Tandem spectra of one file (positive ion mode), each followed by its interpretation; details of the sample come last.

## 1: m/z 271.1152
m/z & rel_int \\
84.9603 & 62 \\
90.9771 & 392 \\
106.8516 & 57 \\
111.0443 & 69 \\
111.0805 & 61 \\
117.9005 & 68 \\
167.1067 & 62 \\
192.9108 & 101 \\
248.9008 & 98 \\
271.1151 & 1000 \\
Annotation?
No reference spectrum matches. Formula: undetermined. Small ions: 111.0805 C7H11O+. Retention time: 170 s.

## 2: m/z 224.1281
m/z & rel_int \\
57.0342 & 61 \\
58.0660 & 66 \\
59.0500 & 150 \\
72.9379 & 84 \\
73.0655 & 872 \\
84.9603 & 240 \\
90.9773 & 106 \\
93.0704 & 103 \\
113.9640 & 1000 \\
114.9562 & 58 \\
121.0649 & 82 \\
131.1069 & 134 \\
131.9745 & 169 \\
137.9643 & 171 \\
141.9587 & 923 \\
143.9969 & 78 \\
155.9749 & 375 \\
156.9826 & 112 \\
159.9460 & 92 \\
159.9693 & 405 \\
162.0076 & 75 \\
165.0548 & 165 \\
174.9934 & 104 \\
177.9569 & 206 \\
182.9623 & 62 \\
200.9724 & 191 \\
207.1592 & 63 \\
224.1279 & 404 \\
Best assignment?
Best ion formula, uncertain: C12H18NO3+. Much of the strong signal is not assigned to this ion. Retention time: 163 s.

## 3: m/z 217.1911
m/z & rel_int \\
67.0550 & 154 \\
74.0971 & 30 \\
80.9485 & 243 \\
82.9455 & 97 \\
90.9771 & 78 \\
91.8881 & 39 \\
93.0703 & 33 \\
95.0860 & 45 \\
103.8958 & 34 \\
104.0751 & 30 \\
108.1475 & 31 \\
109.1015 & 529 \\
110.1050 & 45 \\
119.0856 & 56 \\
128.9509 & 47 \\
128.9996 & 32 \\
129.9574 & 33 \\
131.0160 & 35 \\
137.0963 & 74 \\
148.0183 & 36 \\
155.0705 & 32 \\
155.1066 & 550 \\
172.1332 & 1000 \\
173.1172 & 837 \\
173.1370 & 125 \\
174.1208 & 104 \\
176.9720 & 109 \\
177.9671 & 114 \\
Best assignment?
Best ion formula, uncertain: C11H25N2O2+. Another ion of the same compound would help confirm this. Much of the strong signal is not assigned to this ion. Retention time: 156 s.

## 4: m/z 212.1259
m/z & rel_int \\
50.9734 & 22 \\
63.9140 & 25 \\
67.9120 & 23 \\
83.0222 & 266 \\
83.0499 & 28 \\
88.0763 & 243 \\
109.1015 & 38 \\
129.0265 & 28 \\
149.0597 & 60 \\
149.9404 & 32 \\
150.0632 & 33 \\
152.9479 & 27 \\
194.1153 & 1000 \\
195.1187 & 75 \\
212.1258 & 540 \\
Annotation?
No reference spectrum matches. Tentative formulas, best first: C9H19NNaO3+ (score 0.18, explains 46%). Neutral losses: H2O to 194.1153. Small ions: 88.0763 C4H10NO+. Retention time: 168 s.

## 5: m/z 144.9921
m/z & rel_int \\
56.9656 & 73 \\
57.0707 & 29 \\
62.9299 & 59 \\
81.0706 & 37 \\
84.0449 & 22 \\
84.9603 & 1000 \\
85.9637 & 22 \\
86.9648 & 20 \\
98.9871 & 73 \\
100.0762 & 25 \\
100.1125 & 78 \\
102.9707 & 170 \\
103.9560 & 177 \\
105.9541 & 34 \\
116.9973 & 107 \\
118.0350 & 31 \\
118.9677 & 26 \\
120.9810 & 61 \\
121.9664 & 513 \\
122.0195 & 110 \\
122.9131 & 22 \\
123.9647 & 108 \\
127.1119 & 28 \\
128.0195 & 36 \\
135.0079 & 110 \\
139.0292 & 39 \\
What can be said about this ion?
Reads as inorganic or metal-containing ion. Retention time: 171 s.

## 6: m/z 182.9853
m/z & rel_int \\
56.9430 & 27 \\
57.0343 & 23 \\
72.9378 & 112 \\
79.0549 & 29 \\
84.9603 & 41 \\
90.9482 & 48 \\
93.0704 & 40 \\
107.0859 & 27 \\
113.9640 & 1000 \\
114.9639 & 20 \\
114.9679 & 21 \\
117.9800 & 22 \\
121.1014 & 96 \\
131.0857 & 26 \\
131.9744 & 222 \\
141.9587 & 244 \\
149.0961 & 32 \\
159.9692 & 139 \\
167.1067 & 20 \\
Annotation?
Reads as inorganic or metal-containing ion. Retention time: 168 s.

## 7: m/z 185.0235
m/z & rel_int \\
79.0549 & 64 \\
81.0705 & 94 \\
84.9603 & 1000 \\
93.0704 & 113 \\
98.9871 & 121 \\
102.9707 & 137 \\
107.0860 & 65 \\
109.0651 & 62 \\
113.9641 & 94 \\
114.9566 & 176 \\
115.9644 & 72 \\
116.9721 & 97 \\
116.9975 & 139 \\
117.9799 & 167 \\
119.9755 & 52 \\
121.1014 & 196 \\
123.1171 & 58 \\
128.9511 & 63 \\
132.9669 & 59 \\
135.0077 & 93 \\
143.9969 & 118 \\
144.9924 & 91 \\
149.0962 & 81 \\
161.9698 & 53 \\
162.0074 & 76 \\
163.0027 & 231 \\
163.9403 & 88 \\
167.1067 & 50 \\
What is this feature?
Reads as inorganic or metal-containing ion. A better scan would help confirm this. Retention time: 165 s.

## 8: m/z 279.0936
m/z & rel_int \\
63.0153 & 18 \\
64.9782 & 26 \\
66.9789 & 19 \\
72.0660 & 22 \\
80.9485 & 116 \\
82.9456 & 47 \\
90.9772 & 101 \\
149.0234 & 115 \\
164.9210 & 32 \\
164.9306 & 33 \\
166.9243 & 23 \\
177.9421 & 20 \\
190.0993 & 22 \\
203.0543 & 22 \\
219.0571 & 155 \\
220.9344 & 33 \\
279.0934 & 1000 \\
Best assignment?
Ion formula C18H16OP+; adduct and structure open. A better scan would help confirm this. Retention time: 173 s.

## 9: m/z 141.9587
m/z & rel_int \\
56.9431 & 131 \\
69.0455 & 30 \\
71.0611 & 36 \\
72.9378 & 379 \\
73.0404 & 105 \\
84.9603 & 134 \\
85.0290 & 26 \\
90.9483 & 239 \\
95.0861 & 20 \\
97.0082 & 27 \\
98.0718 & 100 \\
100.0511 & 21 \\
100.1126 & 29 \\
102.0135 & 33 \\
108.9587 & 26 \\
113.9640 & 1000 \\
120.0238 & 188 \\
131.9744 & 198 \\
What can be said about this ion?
Reads as inorganic or metal-containing ion. Retention time: 172 s.

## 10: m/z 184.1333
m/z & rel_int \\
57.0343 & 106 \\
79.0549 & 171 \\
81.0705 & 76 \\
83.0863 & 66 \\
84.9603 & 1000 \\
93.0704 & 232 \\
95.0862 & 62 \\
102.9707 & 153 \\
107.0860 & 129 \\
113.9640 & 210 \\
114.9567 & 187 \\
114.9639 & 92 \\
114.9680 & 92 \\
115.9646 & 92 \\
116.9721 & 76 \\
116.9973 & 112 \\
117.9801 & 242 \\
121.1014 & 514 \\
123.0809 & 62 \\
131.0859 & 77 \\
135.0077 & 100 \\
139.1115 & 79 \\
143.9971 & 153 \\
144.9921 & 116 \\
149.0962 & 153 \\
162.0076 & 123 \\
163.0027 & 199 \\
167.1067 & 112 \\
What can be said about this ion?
Ion C10H18NO2+, likely [M+NH4]+ of C10H14O2; structure open. Much of the strong signal is not assigned to this ion. Retention time: 166 s.

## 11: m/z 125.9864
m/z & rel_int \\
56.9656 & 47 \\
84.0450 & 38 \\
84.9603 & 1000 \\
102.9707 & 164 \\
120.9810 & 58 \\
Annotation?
Probably not a sample metabolite as such: calcium adduct ion, CaC3H4NO2+. Retention time: 167 s.

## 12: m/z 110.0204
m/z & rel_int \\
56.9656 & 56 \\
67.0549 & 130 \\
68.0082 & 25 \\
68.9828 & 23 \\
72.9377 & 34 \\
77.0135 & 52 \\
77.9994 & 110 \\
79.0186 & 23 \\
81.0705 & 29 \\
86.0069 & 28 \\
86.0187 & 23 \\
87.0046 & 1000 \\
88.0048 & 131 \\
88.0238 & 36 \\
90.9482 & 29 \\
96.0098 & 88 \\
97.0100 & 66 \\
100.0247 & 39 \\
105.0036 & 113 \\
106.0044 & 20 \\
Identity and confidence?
Probably not a sample metabolite as such: magnesium adduct ion, MgC2H4N3O+. Retention time: 169 s.

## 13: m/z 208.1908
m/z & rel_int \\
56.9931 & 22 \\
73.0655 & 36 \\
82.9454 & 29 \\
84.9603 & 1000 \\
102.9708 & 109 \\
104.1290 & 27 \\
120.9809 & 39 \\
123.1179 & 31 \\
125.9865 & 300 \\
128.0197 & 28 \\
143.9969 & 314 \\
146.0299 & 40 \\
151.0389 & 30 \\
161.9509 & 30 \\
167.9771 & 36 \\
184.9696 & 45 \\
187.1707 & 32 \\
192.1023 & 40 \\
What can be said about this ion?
Best ion formula, uncertain: C10H26NO3+. Another ion of the same compound would help confirm this. Much of the strong signal is not assigned to this ion. Retention time: 170 s.

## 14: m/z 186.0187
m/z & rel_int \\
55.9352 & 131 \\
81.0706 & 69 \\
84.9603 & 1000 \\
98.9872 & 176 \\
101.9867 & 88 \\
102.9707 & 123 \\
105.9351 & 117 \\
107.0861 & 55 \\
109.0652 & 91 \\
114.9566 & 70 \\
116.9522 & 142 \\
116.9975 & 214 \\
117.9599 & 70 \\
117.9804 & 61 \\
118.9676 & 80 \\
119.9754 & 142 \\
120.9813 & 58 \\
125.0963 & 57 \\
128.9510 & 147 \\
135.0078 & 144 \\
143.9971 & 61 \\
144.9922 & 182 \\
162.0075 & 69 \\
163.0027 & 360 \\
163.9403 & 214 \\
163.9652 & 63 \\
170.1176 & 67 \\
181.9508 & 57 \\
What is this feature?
Reads as inorganic or metal-containing ion. A better scan would help confirm this. Retention time: 163 s.

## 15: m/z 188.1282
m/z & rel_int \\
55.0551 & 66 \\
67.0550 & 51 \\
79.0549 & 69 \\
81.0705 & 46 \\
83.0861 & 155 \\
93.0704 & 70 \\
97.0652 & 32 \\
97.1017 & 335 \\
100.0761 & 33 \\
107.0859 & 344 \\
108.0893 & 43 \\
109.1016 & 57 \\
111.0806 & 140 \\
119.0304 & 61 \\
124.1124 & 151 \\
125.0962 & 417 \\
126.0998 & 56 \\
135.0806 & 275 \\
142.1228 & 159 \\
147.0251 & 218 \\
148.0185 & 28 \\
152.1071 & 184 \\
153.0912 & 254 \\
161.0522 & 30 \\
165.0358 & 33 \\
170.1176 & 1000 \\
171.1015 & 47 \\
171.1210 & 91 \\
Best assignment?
Tentatively 9-amino-9-oxononanoic acid, NC(=O)CCCCCCCC(=O)O (C9H17NO3, [M+H]+). Retention time: 158 s.
Ranked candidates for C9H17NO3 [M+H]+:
51% 9-amino-9-oxononanoic acid, NC(=O)CCCCCCCC(=O)O
7% 8-amino-7-oxononanoic acid, CC(N)C(=O)CCCCCC(=O)O
5% 8-amino-2-methyl-8-oxooctanoic acid, CC(CCCCCC(N)=O)C(=O)O
37% other
Peak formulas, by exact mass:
55.0551 C4H7+
67.0550 C5H7+
79.0549 C6H7+
81.0705 C6H9+
83.0861 C6H11+
93.0704 C7H9+ (C2H9NO3 lost)
97.1017 C7H13+ (C2H5NO3 lost)
107.0859 C8H11+ (CH7NO3 lost)
109.1016 C8H13+ (CH5NO3 lost)
111.0806 C7H11O+ (C2H7NO2 lost)
124.1124 C8H14N+ (CH2O2 + H2O lost)
125.0962 C8H13O+ (CH5NO2 lost)
135.0806 C9H11O+ (2 H2O + NH3 lost)
142.1228 C8H16NO+ (CH2O2 lost)
152.1071 C9H14NO+ (2 H2O lost)
153.0912 C9H13O2+ (H2O + NH3 lost)
170.1176 C9H16NO2+ (H2O lost)
171.1015 C9H15O3+ (NH3 lost)

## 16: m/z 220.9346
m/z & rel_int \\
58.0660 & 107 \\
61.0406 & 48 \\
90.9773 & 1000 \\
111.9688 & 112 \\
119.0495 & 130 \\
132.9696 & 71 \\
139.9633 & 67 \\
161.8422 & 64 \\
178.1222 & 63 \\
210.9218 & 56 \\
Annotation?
Reads as inorganic or metal-containing ion. Retention time: 173 s.

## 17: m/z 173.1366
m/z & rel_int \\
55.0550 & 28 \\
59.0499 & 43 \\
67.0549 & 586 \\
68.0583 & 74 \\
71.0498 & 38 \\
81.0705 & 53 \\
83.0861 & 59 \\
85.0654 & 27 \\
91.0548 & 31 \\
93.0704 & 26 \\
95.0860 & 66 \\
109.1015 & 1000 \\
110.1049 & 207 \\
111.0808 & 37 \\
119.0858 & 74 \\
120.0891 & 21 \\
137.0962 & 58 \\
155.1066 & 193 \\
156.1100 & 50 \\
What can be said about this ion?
Ion formula C9H18NO2+; adduct and structure open. What was isolated is the M+1 isotope of that ion. Retention time: 155 s.

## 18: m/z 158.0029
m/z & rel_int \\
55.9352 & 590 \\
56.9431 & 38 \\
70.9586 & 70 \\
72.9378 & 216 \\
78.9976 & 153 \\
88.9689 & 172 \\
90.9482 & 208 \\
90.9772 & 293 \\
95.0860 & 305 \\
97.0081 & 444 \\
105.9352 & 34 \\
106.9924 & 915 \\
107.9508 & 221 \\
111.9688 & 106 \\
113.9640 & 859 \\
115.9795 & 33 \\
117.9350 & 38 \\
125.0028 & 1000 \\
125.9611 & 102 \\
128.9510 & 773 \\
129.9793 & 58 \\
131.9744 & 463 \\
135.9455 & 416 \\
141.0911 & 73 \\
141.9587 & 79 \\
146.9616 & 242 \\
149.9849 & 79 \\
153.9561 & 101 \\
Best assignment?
Probably not a sample metabolite as such: iron adduct ion, FeC5H10O2+. A better scan would help confirm this. Retention time: 164 s.

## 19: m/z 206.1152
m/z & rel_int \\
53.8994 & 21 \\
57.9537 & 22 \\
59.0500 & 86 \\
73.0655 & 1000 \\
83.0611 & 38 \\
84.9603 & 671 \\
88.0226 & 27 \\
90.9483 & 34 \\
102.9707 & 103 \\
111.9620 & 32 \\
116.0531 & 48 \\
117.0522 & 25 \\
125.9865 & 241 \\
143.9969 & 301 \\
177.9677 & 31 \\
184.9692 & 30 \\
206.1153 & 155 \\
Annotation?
Ion formula C10H17NNaO2+; adduct and structure open. Another ion of the same compound would help confirm this. Much of the strong signal is not assigned to this ion. Retention time: 167 s.

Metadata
Instrument: Q Exactive
Study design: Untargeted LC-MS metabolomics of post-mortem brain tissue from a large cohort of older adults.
Run type: blank
Title: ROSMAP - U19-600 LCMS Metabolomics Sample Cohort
